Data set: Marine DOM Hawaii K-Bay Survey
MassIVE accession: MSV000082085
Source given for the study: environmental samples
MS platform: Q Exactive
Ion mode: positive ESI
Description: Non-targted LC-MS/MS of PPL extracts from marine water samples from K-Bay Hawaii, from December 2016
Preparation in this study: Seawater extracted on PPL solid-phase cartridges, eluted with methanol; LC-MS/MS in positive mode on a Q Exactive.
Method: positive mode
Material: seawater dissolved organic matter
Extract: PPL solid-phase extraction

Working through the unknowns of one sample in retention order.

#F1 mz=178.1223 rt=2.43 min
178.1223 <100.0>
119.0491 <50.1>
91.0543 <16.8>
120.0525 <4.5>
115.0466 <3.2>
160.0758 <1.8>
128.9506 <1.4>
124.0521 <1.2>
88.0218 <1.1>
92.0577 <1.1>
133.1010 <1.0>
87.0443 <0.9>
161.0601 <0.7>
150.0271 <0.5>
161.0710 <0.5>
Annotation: The ion is C11H16NO+. A better scan would help confirm this.
Assigned peaks: 91.0543: C7H7+ loss of C4H9NO; 119.0491: C8H7O+ loss of C3H9N; 178.1223: precursor
Candidates for C11H16NO [M]+, with the chance of each: 13% trimethyl(phenacyl)azanium, C[N+](C)(C)CC(=O)c1ccccc1; 5% (2-formylphenyl)methyl-trimethylazanium, C[N+](C)(C)Cc1ccccc1C=O; 82% something else

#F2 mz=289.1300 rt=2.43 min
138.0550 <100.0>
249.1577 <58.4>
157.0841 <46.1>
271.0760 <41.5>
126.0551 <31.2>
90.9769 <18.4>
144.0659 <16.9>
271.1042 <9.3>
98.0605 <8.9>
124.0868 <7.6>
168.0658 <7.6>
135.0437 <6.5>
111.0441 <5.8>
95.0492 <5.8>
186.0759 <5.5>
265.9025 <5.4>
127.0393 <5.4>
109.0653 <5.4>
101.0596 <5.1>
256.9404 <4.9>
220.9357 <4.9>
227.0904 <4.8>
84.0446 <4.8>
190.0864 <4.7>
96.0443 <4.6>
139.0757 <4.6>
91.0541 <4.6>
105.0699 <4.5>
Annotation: Fragments with one fitting formula: 144.0659 C6H10NO3+, 109.0653 C7H9O+, 98.0605 C5H8NO+. No confident formula. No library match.

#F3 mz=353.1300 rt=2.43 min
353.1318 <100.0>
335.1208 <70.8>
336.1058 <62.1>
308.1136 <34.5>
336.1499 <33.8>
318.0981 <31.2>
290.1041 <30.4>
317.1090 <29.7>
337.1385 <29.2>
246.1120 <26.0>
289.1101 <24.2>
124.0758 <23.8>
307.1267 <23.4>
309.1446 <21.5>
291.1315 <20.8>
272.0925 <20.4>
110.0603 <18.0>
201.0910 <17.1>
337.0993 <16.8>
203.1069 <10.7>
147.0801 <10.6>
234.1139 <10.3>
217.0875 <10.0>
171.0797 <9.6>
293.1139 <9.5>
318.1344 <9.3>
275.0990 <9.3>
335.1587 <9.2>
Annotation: Mass differences fit H2O to 335.1208, 2 H2O to 317.1090, CH2O2 to 307.1267. No confident formula. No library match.

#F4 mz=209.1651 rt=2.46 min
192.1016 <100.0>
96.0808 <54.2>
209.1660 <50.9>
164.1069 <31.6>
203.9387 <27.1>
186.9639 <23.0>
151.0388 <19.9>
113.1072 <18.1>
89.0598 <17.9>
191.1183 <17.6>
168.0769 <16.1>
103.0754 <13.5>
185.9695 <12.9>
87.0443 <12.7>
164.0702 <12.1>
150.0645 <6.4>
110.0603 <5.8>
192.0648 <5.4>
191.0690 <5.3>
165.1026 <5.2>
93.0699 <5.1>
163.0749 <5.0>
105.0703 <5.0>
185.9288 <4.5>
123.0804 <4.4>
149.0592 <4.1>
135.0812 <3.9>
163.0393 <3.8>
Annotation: Tentative composition C12H21N2O+. Some main peaks are unassigned, so the spectrum may be mixed.

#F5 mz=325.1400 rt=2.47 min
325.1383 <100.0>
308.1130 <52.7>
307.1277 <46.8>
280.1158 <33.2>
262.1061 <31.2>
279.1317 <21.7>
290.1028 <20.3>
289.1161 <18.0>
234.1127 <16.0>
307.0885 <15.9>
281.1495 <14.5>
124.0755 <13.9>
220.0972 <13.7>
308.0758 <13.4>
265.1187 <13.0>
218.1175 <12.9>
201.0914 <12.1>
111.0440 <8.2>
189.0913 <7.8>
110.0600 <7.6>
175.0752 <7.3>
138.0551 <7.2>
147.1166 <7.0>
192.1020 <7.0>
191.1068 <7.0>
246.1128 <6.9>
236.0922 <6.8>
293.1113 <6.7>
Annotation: Ion C15H21N2O6+, likely [M+H]+ of C15H20N2O6; structure open.
Assigned peaks: 110.0600: C6H8NO+; 111.0440: C6H7O2+; 124.0755: C7H10NO+; 138.0551: C7H8NO2+; 147.1166: C11H15+; 175.0752: C11H11O2+; 189.0913: C12H13O2+; 191.1068: C12H15O2+; 192.1020: C11H14NO2+; 201.0914: C13H13O2+; 218.1175: C13H16NO2+; 220.0972: C12H14NO3+; 234.1127: C13H16NO3+ loss of C2H5NO3; 236.0922: C12H14NO4+ loss of C3H7NO2; 246.1128: C14H16NO3+ loss of CH5NO3; 262.1061: C14H16NO4+ loss of CH5NO2; 265.1187: C13H17N2O4+ loss of C2H4O2; 281.1495: C14H21N2O4+ loss of CO2; 290.1028: C15H16NO5+ loss of H2O + NH3; 307.1277: C15H19N2O5+ loss of H2O; 308.1130: C15H18NO6+ loss of NH3; 325.1383: precursor

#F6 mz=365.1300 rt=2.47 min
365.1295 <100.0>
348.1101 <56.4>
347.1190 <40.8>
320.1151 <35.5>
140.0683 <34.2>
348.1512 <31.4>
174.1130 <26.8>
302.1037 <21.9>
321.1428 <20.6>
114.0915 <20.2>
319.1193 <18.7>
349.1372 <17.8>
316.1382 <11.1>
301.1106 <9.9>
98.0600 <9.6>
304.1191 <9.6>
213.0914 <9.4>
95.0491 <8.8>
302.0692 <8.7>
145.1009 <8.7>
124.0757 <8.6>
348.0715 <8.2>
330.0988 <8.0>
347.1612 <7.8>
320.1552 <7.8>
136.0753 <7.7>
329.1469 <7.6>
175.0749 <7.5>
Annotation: Mass differences fit H2O to 347.1190. Fragments with one fitting formula: 145.1009 C11H13+. No confident formula. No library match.

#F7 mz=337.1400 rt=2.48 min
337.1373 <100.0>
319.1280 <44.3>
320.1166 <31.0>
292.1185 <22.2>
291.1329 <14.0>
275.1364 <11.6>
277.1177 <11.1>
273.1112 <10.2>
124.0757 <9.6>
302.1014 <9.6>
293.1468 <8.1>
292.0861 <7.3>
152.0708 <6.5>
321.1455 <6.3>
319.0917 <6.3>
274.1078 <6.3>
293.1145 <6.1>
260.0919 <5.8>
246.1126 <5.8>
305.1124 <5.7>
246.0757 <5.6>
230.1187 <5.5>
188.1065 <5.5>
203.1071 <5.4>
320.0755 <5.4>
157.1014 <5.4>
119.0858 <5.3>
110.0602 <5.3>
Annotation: Tentative composition C16H21N2O6+. A better scan would help confirm this.
Assigned peaks: 110.0602: C6H8NO+; 119.0858: C9H11+; 124.0757: C7H10NO+; 152.0708: C8H10NO2+; 157.1014: C12H13+; 188.1065: C12H14NO+; 203.1071: C13H15O2+; 230.1187: C14H16NO2+; 246.0757: C13H12NO4+ loss of C3H9NO2; 246.1126: C14H16NO3+ loss of C2H5NO3; 260.0919: C14H14NO4+ loss of C2H7NO2; 274.1078: C15H16NO4+ loss of CH5NO2; 277.1177: C14H17N2O4+ loss of C2H4O2; 291.1329: C15H19N2O4+ loss of CH2O2; 292.1185: C15H18NO5+ loss of CH3NO; 293.1145: C14H17N2O5+ loss of C2H4O; 302.1014: C16H16NO5+ loss of H2O + NH3; 305.1124: C15H17N2O5+ loss of CH4O; 319.1280: C16H19N2O5+ loss of H2O; 337.1373: precursor

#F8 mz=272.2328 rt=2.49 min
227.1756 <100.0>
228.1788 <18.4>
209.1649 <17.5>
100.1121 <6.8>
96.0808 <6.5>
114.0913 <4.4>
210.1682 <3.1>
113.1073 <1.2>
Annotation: Mass differences fit C2H7N to 227.1756. Tentative formulas, best first: C14H30N3O2+ (79% of fragment height). The first would be C14H29N3O2 as [M+H]+. Assuming C14H30N3O2+: main product ions: 227.1756 C12H23N2O2+, 209.1649 C12H21N2O+, 114.0913 C6H12NO+, 100.1121 C6H14N+, 96.0808 C6H10N+. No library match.

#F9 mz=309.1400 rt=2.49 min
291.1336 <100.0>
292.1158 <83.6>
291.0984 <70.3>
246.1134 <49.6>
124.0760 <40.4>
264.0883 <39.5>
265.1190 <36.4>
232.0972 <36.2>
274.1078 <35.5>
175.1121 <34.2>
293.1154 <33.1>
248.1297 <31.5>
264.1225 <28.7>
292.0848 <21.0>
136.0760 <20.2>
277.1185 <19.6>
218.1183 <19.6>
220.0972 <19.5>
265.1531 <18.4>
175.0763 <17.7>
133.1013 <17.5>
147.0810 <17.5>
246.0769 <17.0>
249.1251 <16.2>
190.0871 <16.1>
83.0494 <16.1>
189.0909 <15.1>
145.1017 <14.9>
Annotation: Probably not a sample metabolite as such: calcium adduct ion, CaC12H29O4S+.

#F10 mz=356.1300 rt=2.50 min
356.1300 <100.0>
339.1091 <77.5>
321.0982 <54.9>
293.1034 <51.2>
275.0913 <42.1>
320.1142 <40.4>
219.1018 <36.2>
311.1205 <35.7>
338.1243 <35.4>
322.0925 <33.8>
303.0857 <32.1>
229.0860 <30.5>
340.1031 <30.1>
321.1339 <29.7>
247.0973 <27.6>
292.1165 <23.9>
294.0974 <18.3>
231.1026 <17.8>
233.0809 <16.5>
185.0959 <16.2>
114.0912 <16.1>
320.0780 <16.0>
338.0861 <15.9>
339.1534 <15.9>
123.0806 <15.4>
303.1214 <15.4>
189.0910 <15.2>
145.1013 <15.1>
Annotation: Likely metal adduct ion.

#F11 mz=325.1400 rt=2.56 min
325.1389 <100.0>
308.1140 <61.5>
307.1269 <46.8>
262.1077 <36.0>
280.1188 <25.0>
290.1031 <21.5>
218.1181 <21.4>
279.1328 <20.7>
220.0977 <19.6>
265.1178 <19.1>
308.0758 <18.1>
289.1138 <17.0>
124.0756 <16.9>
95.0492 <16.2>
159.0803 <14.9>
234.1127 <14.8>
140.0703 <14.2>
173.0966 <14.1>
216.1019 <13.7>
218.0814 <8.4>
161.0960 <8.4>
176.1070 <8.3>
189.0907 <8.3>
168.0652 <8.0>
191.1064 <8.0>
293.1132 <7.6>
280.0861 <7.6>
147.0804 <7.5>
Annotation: Ion C15H21N2O6+, likely [M+H]+ of C15H20N2O6; structure open.
Assigned peaks: 95.0492: C6H7O+; 124.0756: C7H10NO+; 140.0703: C7H10NO2+; 147.0804: C10H11O+; 159.0803: C11H11O+; 161.0960: C11H13O+; 168.0652: C8H10NO3+; 173.0966: C12H13O+; 176.1070: C11H14NO+; 189.0907: C12H13O2+; 191.1064: C12H15O2+; 216.1019: C13H14NO2+; 218.0814: C12H12NO3+; 218.1181: C13H16NO2+; 220.0977: C12H14NO3+; 234.1127: C13H16NO3+ loss of C2H5NO3; 262.1077: C14H16NO4+ loss of CH5NO2; 265.1178: C13H17N2O4+ loss of C2H4O2; 279.1328: C14H19N2O4+ loss of CH2O2; 280.1188: C14H18NO5+ loss of CH3NO; 290.1031: C15H16NO5+ loss of H2O + NH3; 293.1132: C14H17N2O5+ loss of CH4O; 307.1269: C15H19N2O5+ loss of H2O; 308.1140: C15H18NO6+ loss of NH3; 325.1389: precursor

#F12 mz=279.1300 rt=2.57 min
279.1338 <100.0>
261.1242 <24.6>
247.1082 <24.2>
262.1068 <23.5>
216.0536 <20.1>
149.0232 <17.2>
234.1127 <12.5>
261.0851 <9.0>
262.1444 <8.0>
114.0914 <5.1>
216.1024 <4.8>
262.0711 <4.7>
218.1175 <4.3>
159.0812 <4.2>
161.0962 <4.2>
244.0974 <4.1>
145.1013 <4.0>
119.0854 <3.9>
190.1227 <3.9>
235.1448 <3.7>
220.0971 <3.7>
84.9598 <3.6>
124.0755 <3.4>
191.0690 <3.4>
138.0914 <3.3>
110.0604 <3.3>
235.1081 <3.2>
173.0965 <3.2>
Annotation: Fragments with one fitting formula: 119.0854 C9H11+. No confident formula. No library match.

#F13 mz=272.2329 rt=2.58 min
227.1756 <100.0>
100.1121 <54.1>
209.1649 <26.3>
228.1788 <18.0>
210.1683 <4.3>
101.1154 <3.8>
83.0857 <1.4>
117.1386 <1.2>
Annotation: Mass differences fit C2H7N to 227.1756. Tentative formulas, best first: C14H30N3O2+ (75% of fragment height). The first would be C14H29N3O2 as [M+H]+. Assuming C14H30N3O2+: main product ions: 227.1756 C12H23N2O2+, 209.1649 C12H21N2O+, 100.1121 C6H14N+. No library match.

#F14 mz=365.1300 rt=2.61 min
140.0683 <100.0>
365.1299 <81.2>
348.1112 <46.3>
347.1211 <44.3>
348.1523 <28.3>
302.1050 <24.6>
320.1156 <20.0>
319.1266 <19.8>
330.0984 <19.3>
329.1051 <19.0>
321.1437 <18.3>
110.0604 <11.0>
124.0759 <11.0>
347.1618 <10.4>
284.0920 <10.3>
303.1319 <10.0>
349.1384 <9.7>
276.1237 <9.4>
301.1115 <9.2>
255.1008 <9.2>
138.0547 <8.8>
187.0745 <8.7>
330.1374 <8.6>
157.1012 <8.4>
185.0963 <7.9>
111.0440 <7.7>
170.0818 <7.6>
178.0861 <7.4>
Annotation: Likely metal adduct ion.

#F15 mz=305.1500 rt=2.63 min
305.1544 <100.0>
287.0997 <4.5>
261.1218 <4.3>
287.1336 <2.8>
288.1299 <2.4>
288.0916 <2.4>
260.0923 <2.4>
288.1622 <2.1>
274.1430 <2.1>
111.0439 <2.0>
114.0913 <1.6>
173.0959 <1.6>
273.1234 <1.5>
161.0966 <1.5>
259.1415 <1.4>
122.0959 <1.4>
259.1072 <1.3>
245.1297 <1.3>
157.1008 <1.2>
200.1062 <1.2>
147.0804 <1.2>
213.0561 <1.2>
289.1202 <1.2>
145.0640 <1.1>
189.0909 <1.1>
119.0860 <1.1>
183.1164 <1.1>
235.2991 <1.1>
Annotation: Mass differences fit CH4O to 273.1234, C2H7N to 260.0923, C2H6O to 259.1072, C2H4O2 to 245.1297. Fragments with one fitting formula: 157.1008 C12H13+, 122.0959 C8H12N+, 119.0860 C9H11+. No confident formula. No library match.

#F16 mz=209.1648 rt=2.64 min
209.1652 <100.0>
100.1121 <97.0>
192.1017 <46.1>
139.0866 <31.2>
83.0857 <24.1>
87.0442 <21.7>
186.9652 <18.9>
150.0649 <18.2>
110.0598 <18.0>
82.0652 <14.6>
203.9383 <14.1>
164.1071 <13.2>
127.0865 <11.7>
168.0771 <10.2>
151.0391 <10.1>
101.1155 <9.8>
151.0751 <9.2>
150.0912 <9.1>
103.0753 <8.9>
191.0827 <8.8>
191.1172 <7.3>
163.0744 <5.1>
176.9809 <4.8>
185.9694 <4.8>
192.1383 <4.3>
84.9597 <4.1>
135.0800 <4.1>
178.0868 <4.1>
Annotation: Tentative composition C12H21N2O+.
Assigned peaks: 82.0652: C5H8N+; 83.0857: C6H11+; 100.1121: C6H14N+; 110.0598: C6H8NO+ loss of C6H13N; 127.0865: C6H11N2O+ loss of C6H10; 135.0800: C9H11O+ loss of C3H10N2; 139.0866: C7H11N2O+ loss of C5H10; 150.0912: C9H12NO+ loss of C3H9N; 164.1071: C10H14NO+ loss of C2H7N; 192.1383: C12H18NO+ loss of NH3; 209.1652: precursor

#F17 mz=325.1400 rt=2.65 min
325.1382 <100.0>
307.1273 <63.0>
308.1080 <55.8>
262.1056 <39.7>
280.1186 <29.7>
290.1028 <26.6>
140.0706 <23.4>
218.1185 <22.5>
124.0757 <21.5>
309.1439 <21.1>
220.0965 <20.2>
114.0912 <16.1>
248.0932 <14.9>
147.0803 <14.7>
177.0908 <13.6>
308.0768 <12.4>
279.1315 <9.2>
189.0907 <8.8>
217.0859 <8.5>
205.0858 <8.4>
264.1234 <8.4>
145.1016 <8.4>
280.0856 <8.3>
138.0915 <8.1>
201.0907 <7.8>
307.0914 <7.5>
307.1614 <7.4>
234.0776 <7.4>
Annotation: Ion C15H21N2O6+, likely [M+H]+ of C15H20N2O6; structure open.
Assigned peaks: 114.0912: C6H12NO+; 124.0757: C7H10NO+; 138.0915: C8H12NO+; 140.0706: C7H10NO2+; 145.1016: C11H13+; 147.0803: C10H11O+; 177.0908: C11H13O2+; 189.0907: C12H13O2+; 201.0907: C13H13O2+; 205.0858: C12H13O3+; 217.0859: C13H13O3+; 218.1185: C13H16NO2+; 220.0965: C12H14NO3+; 234.0776: C12H12NO4+ loss of C3H9NO2; 248.0932: C13H14NO4+ loss of C2H7NO2; 264.1234: C14H18NO4+ loss of CH3NO2; 280.1186: C14H18NO5+ loss of CH3NO; 290.1028: C15H16NO5+ loss of H2O + NH3; 307.1273: C15H19N2O5+ loss of H2O; 325.1382: precursor

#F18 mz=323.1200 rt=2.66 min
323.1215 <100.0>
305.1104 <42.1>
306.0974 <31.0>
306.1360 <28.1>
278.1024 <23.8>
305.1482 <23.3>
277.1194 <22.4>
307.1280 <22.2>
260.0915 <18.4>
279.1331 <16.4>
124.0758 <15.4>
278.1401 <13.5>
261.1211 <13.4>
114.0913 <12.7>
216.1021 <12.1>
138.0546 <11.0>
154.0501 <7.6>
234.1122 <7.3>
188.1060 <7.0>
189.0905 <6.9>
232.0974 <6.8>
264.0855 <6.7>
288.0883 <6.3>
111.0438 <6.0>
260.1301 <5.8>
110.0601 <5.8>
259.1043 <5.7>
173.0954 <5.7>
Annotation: Mass differences fit H2O to 305.1104, CH2O2 + H2O to 259.1043. No confident formula. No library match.

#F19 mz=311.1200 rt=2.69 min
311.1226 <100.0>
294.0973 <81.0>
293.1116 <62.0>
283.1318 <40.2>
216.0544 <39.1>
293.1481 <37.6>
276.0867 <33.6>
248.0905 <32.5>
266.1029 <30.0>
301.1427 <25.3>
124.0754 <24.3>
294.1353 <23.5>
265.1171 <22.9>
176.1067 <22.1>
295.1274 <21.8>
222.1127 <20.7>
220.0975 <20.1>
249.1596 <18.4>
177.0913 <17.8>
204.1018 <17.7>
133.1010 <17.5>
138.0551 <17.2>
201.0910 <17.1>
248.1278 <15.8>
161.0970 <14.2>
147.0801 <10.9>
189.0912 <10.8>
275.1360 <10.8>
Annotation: Fragments with one fitting formula: 133.1010 C10H13+. No confident formula. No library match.
